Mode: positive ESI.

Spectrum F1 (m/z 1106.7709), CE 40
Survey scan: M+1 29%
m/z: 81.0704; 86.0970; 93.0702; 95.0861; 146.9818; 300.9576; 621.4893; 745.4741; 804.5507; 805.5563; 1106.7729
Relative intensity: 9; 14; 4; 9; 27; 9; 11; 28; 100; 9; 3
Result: By mass alone: 95.0861 C7H11+, 86.0970 C5H12N+, 81.0704 C6H9+. No formula scored well. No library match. Eluted at 10.1 min.

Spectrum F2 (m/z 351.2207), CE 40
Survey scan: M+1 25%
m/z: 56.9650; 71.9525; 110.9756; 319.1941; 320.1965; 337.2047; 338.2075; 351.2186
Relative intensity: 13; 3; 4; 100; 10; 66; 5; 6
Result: Ranked ion formulas (unconfirmed): C17H35O5S+ (64% of fragment height). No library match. Eluted at 10.0 min.

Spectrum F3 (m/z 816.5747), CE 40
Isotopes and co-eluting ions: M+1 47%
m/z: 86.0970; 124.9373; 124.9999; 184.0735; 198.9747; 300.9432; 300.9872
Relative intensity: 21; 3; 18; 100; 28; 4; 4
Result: Best ion formula, uncertain: C44H83NO10P+. Class: Glycerophospholipids. Eluted at 10.0 min.
Fragment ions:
m/z 86.0970 C5H12N+
m/z 124.9999 C2H6O4P+
m/z 184.0735 C5H15NO4P+

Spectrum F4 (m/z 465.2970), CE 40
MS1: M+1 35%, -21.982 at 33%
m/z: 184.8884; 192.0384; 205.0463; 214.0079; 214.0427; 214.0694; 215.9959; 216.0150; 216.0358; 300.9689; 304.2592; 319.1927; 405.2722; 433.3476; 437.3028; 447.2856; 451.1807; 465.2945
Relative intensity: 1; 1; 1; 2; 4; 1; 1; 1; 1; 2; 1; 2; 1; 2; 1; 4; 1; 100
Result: Losses from the precursor: CO to 437.3028. No formula scored well. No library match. Eluted at 10.0 min.

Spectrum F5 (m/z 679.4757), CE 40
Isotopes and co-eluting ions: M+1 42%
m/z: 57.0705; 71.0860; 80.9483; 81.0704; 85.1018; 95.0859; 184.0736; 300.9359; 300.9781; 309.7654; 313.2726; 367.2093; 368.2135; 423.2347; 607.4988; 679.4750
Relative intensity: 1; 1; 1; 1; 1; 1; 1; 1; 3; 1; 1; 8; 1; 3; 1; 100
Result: By mass alone: 95.0859 C7H11+, 85.1018 C6H13+, 81.0704 C6H9+, 71.0860 C5H11+, 57.0705 C4H9+. No formula scored well. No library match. Eluted at 10.1 min.

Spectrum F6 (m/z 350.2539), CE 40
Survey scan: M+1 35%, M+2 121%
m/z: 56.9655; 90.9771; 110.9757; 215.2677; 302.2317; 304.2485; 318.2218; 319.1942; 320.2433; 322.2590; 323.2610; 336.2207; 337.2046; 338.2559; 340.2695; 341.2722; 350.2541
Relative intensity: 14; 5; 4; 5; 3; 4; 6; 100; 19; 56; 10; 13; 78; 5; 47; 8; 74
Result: Losses from the precursor: CO to 322.2590, CH2O to 320.2433. No formula scored well. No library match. Eluted at 10.0 min.

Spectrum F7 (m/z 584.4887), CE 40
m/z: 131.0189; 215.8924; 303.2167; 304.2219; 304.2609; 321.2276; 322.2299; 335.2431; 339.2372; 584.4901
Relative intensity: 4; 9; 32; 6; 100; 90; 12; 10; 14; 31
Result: Ranked ion formulas (unconfirmed): C34H66NO6+ (58% of fragment height). If C34H66NO6+: peaks explained: 335.2431 C17H35O6+, 321.2276 C16H33O6+, 303.2167 C16H31O5+. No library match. Eluted at 10.1 min.

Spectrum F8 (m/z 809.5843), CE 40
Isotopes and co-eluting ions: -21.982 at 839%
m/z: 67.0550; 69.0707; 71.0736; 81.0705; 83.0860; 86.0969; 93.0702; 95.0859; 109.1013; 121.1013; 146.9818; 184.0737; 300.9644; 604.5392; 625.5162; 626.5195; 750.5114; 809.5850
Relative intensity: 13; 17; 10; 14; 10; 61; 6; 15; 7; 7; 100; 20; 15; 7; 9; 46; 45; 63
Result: A weak lead: PC 36:2, C44H84NO8P, [M+Na]+. What was isolated is the M+1 isotope of that ion. Eluted at 10.0 min.

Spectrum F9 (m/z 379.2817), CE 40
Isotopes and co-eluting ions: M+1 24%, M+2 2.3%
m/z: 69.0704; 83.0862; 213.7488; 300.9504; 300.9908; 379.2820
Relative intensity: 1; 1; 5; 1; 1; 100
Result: Ion formula C21H40NaO4+; adduct and structure open. Another ion of the same compound would help confirm this. Eluted at 10.1 min.

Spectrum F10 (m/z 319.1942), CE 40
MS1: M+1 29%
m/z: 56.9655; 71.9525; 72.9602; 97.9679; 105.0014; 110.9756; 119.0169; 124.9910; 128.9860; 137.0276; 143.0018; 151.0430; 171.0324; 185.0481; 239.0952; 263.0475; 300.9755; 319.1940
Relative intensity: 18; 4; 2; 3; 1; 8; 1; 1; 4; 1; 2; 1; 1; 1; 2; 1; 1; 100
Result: Probably not a sample metabolite as such: calcium adduct ion, CaC18H31O2+. Eluted at 10.0 min.

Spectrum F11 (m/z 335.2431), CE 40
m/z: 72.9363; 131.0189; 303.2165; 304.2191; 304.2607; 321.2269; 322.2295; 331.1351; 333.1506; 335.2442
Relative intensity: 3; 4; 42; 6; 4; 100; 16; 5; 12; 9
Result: Ranked ion formulas (unconfirmed): C17H35O6+ (33% of fragment height). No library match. The spectrum may be mixed. Eluted at 10.0 min.

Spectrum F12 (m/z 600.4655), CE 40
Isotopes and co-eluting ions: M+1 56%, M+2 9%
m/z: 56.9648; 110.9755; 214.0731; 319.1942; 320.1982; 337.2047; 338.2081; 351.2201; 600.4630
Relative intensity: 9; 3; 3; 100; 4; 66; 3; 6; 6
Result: Ranked ion formulas (unconfirmed): C34H66NO5S+ (80% of fragment height). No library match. Eluted at 10.0 min.

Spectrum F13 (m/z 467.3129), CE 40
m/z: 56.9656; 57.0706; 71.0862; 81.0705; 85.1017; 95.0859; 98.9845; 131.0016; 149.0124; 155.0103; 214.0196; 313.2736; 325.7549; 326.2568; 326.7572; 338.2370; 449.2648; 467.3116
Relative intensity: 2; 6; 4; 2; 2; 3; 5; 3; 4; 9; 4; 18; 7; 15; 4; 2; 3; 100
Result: By mass alone: 95.0859 C7H11+, 85.1017 C6H13+, 81.0705 C6H9+, 71.0862 C5H11+, 57.0706 C4H9+. No formula scored well. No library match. Eluted at 10.0 min.

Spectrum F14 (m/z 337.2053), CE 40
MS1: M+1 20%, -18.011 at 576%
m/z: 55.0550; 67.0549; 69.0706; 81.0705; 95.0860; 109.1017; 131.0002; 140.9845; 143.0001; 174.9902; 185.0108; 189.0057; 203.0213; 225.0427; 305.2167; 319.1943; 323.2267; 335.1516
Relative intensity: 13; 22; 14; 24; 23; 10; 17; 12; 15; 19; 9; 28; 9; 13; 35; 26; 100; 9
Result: Probably not a sample metabolite as such: calcium adduct ion, CaC15H36NO2Cl+. Eluted at 10.0 min.

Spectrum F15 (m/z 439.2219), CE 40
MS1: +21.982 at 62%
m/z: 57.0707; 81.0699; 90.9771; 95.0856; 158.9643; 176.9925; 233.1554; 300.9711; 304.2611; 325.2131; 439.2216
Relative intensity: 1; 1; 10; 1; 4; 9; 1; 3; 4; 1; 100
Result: By mass alone: 95.0856 C7H11+, 81.0699 C6H9+, 57.0707 C4H9+. No formula scored well. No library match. Eluted at 10.0 min.

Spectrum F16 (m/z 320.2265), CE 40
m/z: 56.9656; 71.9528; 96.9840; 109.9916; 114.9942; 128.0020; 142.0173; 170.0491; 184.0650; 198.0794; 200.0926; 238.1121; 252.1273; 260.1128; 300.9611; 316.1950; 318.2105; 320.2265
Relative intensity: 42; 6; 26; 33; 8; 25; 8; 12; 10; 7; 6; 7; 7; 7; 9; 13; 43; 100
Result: Probably not a sample metabolite as such: calcium adduct ion, CaC18H34NO+. The spectrum may be mixed. Eluted at 10.0 min.

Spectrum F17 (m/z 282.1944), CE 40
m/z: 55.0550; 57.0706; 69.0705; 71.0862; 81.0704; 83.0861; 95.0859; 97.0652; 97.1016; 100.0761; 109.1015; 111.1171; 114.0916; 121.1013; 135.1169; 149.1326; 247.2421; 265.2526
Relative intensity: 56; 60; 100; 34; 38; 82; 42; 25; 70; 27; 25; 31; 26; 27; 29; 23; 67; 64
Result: By mass alone: 149.1326 C11H17+, 135.1169 C10H15+, 121.1013 C9H13+, 111.1171 C8H15+, 109.1015 C8H13+, 97.1016 C7H13+, 95.0859 C7H11+, 83.0861 C6H11+, 81.0704 C6H9+, 71.0862 C5H11+, 69.0705 C5H9+, 57.0706 C4H9+, 55.0550 C4H7+. No formula scored well. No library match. The spectrum may be mixed. Eluted at 10.0 min.

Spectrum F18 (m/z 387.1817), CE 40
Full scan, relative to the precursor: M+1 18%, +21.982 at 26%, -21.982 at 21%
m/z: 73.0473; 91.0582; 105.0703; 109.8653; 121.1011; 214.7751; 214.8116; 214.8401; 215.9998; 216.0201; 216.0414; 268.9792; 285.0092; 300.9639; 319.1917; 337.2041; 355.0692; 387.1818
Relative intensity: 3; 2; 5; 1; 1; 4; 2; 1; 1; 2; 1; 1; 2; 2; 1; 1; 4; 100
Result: Reads as siloxane background ion. A better scan would help confirm this. Eluted at 10.1 min.

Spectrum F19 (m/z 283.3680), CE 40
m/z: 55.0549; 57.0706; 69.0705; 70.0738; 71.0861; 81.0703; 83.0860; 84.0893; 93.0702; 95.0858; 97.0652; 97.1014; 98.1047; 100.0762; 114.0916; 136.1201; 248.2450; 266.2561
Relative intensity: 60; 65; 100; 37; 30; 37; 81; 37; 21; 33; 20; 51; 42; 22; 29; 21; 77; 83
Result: By mass alone: 83.0860 C6H11+, 81.0703 C6H9+, 71.0861 C5H11+, 69.0705 C5H9+, 57.0706 C4H9+, 55.0549 C4H7+. No formula scored well. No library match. The spectrum may be mixed. Eluted at 9.9 min.

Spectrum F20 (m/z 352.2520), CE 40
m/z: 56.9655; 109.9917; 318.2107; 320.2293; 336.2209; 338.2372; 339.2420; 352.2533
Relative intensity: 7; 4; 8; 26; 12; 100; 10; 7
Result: Ranked ion formulas (unconfirmed): C17H38NO4S+ (49% of fragment height). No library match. Eluted at 10.0 min.

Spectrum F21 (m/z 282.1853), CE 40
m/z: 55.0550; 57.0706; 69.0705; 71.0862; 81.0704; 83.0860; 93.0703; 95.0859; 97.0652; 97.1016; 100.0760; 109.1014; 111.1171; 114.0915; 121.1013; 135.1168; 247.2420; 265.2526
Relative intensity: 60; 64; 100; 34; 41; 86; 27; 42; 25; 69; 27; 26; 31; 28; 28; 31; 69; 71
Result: Best ion formula, uncertain: C19H24NO+. This spectrum alone may not be enough to confirm it. The spectrum may be mixed. Eluted at 9.9 min.
Fragment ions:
m/z 55.0550 C4H7+
m/z 57.0706 C4H9+
m/z 69.0705 C5H9+
m/z 71.0862 C5H11+
m/z 81.0704 C6H9+
m/z 83.0860 C6H11+ (C13H13NO lost)
m/z 93.0703 C7H9+ (C12H15NO lost)
m/z 95.0859 C7H11+ (C12H13NO lost)
m/z 97.0652 C6H9O+ (C13H15N lost)
m/z 97.1016 C7H13+ (C12H11NO lost)
m/z 100.0760 C5H10NO+ (C14H14 lost)
m/z 109.1014 C8H13+ (C11H11NO lost)
m/z 111.1171 C8H15+ (C11H9NO lost)
m/z 114.0915 C6H12NO+ (C13H12 lost)
m/z 121.1013 C9H13+ (C10H11NO lost)
m/z 135.1168 C10H15+ (C9H9NO lost)

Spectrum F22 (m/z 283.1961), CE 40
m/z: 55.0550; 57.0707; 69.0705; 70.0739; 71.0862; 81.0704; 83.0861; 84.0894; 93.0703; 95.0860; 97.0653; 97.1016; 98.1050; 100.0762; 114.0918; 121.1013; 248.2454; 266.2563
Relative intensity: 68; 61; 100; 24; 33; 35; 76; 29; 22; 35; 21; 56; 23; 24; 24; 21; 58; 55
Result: By mass alone: 83.0861 C6H11+, 81.0704 C6H9+, 71.0862 C5H11+, 69.0705 C5H9+, 57.0707 C4H9+, 55.0550 C4H7+. No formula scored well. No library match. The spectrum may be mixed. Eluted at 9.9 min.

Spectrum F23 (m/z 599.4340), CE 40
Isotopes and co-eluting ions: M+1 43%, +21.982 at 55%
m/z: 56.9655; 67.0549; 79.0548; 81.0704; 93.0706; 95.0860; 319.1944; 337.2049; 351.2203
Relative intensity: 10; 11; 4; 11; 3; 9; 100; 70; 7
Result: By mass alone: 95.0860 C7H11+, 81.0704 C6H9+, 67.0549 C5H7+. Ranked ion formulas (unconfirmed): C34H63O6S+ (91% of fragment height). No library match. Eluted at 10.0 min.

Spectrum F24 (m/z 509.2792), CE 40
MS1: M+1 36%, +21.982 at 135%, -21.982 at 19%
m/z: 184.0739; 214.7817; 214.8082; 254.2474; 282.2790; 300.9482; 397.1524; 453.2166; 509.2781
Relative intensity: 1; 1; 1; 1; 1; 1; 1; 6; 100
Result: Ion formula C29H43NaO4P+; adduct and structure open. Another ion of the same compound would help confirm this. Eluted at 10.1 min.

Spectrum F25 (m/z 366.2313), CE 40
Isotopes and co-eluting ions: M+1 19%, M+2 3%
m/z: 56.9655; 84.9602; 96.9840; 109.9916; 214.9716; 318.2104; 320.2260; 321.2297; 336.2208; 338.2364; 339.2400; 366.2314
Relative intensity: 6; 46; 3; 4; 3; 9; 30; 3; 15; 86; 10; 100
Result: Losses from the precursor: CO to 338.2364, CH2O to 336.2208, CH2O2 to 320.2260. No formula scored well. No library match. Eluted at 10.0 min.

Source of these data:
Source: Triticum aestivum
Mass spectrometer: Thermo Q Exactive HF-X Orbitrap
Sample: extract: 80% methanol; strain: Zhengmai 7698; method: positive polarity, C18; material: grain; sample source: wheat grains; cultivar: ZM7698
Study: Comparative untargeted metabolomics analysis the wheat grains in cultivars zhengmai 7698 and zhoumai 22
